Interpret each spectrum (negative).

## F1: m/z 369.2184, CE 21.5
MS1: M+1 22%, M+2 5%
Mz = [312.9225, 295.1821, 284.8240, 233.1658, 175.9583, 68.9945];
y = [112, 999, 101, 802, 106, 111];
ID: Tentative composition C22H29N2O3-. A better scan would help confirm this. Confidence 0.82. It comes off at 20.9 min.
Assigned peaks: 233.1658 C14H21N2O- | 295.1821 C19H23N2O-

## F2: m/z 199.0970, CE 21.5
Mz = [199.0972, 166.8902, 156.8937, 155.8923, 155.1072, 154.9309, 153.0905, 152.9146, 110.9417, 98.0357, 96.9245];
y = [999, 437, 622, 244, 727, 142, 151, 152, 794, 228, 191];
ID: Losses from the precursor: CO2 to 155.1072. The spectrum may be mixed. It comes off at 20.9 min.

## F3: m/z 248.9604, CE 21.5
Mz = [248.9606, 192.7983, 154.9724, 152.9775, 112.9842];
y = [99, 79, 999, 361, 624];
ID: Likely inorganic or metal-containing ion. Confidence 0.80. It comes off at 21.0 min.

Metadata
Species: Solanum lycopersicum
Instrument: Thermo Q Exactive Plus Orbitrap
Sample: material: roots; extract: isopropanol/chloroform/methanol lipid extraction; method: C30 reversed phase, negative mode; treatment: control (no waterlogging); strain: Moneymaker; chromatography: Reversed phase; Thermo Accucore C30 (150 x 2.1mm,2.6um)
Dataset: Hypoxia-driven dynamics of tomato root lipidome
